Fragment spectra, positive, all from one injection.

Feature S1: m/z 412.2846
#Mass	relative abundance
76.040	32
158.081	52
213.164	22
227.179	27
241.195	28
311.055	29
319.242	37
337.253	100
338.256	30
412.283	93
Tentative formulas, best first: C26H38NO3+ (score 0.70, explains 74%). The first would be C26H37NO3 as [M+H]+. Under C26H38NO3+: assigned ions: 337.253 C24H33O+, 319.242 C24H31+, 241.195 C18H25+, 227.179 C17H23+, 213.164 C16H21+, 158.081 C7H12NO3+, 76.040 C2H6NO2+. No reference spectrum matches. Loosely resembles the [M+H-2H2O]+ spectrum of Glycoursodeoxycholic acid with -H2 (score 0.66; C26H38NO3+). RT = 13.5 min

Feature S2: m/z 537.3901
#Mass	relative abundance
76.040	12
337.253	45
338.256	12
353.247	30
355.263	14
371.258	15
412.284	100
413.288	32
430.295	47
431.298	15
Small ions: 76.040 C2H6NO2+. No confident formula. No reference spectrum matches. RT = 13.5 min

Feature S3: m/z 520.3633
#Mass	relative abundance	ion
76.040	26	C2H6NO2+
105.070	22	C8H9+
158.081	24	C7H12NO3+
319.242	23
337.253	80
338.256	23
355.263	23	C24H35O2+
412.284	100	C23H40O6+•
413.288	30
430.295	40
Ion formula probably C30H50NO6+. Another ion of the same compound would help confirm this. RT = 13.5 min

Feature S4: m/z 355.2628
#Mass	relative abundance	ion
81.071	22	C6H9+
89.061	17
95.086	24	C7H11+
109.102	24	C8H13+
121.102	20	C9H13+
135.117	19	C10H15+
308.901	45
309.258	31	C23H33+
337.253	37	C24H33O+
355.263	100	C24H35O2+ (precursor)
Composition C24H35O2+; not identified further. Possibly formed in the source. RT = 13.6 min

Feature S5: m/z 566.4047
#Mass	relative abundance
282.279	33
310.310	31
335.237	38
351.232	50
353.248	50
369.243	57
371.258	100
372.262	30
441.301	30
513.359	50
No confident formula. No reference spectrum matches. RT = 13.6 min

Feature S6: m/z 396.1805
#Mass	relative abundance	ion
165.055	64	C9H9O3+
211.112	21	C15H15O+
213.127	13	C15H17O+
233.081	26	C13H13O4+
239.107	15	C16H15O2+
276.102	27
318.149	49	C21H20NO2+
336.160	48	C21H22NO3+
377.263	100
378.265	32
Ion formula probably C23H26NO5+. RT = 13.7 min

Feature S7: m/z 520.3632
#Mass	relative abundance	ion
76.040	26	C2H6NO2+
319.242	21
337.253	100
338.256	27
355.263	76	C24H35O2+
356.267	22
412.285	80	C23H40O6+•
413.288	27
430.295	81	C26H40NO4+
431.298	24
Ion formula probably C30H50NO6+. RT = 13.7 min

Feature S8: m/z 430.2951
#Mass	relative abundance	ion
76.040	21	C2H6NO2+
89.061	26
311.295	100
312.298	24
319.242	15	C24H31+
337.253	62	C24H33O+
338.256	16
355.263	32	C24H35O2+
412.285	27	C26H38NO3+
430.296	18	C26H40NO4+ (precursor)
C26H40NO4+; most likely C26H43NO6 as [M+H-2H2O]+. No structure assigned. Class: Steroids and steroid derivatives. RT = 13.7 min

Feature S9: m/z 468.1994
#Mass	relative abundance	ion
89.061	18
115.076	15	C6H11O2+
117.055	9	C5H9O3+
154.047	21	C5H9NNaO3+
227.085	10
239.107	8	C16H15O2+
335.236	10
337.141	100	C19H22NaO4+
338.144	21
380.389	8
C24H31NNaO7+; most likely C24H31NO7 as [M+Na]+. No structure assigned. RT = 13.7 min

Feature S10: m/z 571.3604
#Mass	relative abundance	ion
86.061	9
100.113	10
170.045	8
211.112	13	C15H15O+
213.128	28	C15H17O+
239.107	18	C16H15O2+
293.154	10	C20H21O2+
483.308	12
485.323	10
571.361	100	C32H52NaO7+ (precursor)
C32H52NaO7+; most likely C32H52O7 as [M+Na]+. No structure assigned. RT = 13.7 min

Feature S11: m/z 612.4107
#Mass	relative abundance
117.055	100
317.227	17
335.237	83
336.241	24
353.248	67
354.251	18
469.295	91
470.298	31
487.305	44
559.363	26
Ion formula probably C33H58NO9+. RT = 13.7 min

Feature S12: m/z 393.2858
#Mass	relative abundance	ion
57.071	2
71.087	4
149.024	24	C8H5O3+
150.027	5
376.260	100	C21H34N3O3+
377.263	27
378.265	3
Ion formula probably C21H37N4O3+. RT = 13.8 min.
Ranked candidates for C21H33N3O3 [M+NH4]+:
  CC(C)(C)C(=O)Nc1cc(NC(=O)C(C)(C)C)cc(NC(=O)C(C)(C)C)c1: 25%
  not listed: 75%

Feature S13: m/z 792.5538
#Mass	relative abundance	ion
67.055	39	C5H7+
71.087	44	C5H11+
81.071	50	C6H9+
85.102	40	C6H13+
91.055	35	C7H7+
93.071	36	C7H9+
95.086	52	C7H11+
135.081	37	C9H11O+
184.074	100	C5H15NO4P+
651.534	61
Ion formula probably C45H79NO8P+. Class: Glycerophospholipids. RT = 13.8 min

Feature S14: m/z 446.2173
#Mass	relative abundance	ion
213.128	36	C15H17O+
237.127	20	C17H17O+
241.122	42	C16H17O2+
255.138	100	C17H19O2+
256.141	22
283.133	78	C18H19O3+
337.253	68
355.263	43
412.285	40
430.294	29
Ion formula probably C24H32NO7+. RT = 13.8 min

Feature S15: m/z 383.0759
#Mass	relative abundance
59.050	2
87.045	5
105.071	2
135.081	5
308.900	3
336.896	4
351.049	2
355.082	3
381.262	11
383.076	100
Ion formula probably C20H15O8+. This scan alone may not settle the call. RT = 13.9 min

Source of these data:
Organism or sample type: Fusarium fujikuroi
Acquired on: Q Exactive
Treatment: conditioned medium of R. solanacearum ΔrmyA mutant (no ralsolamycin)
Material: culture extract
Medium: low-nitrogen ICI medium (6 mM NH4NO3)
Data set: Fusarium
